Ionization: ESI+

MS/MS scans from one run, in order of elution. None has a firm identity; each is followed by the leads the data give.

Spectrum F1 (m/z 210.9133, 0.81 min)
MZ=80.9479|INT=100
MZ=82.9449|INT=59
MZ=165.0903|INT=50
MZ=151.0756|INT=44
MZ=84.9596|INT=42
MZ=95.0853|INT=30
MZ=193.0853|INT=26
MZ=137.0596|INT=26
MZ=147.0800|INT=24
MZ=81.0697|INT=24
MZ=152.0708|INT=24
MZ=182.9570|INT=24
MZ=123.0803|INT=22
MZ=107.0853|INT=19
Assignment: No annotation.

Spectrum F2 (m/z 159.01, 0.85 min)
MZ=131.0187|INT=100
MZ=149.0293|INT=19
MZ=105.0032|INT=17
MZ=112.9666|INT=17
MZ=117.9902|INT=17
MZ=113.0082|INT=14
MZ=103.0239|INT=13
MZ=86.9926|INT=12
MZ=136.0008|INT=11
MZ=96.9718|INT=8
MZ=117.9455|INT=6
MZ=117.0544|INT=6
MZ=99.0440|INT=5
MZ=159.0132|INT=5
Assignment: Small ions: 99.0440 C5H7O2+.

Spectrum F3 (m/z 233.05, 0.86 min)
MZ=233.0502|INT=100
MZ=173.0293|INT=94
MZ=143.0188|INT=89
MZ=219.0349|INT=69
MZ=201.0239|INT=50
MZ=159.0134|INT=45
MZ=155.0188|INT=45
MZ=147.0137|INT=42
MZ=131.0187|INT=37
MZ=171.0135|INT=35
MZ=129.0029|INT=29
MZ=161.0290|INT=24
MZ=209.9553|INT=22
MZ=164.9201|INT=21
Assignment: Unassigned.

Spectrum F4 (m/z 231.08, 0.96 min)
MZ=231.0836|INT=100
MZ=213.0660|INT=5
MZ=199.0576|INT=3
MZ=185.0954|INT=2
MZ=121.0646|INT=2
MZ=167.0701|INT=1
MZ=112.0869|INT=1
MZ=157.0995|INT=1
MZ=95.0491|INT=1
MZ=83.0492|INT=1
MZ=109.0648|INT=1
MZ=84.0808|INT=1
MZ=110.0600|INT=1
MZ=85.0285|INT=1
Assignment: Small ions: 167.0701 C9H11O3+, 121.0646 C8H9O+, 110.0600 C6H8NO+, 109.0648 C7H9O+, 95.0491 C6H7O+, 85.0285 C4H5O2+, 84.0808 C5H10N+, 83.0492 C5H7O+.

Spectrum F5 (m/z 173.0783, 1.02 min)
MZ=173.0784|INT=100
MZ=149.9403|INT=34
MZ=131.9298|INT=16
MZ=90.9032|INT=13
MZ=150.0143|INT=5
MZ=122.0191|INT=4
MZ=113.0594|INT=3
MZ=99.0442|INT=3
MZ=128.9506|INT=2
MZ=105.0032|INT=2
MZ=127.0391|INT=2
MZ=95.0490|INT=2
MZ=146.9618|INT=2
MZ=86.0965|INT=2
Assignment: Small ions: 127.0391 C6H7O3+, 99.0442 C5H7O2+.

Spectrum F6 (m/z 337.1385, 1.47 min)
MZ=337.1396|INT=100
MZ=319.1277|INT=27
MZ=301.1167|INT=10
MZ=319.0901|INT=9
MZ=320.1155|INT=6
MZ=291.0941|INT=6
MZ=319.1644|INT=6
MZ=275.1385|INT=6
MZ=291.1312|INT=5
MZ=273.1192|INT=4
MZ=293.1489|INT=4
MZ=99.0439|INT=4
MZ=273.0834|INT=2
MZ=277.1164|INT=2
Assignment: Small ions: 99.0439 C5H7O2+.

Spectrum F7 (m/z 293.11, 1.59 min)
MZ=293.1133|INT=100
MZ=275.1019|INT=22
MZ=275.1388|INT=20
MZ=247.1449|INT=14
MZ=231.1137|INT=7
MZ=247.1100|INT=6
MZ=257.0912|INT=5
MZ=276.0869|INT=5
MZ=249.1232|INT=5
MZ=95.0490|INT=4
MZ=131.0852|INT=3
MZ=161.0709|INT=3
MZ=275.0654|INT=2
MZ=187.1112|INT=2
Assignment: Small ions: 95.0490 C6H7O+.

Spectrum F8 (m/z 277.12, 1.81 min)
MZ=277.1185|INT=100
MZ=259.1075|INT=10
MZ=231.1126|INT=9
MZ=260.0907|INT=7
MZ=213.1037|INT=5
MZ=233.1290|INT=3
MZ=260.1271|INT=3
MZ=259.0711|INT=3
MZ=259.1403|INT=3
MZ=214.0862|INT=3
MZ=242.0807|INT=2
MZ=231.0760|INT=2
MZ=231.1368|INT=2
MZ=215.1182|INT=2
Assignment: No annotation.
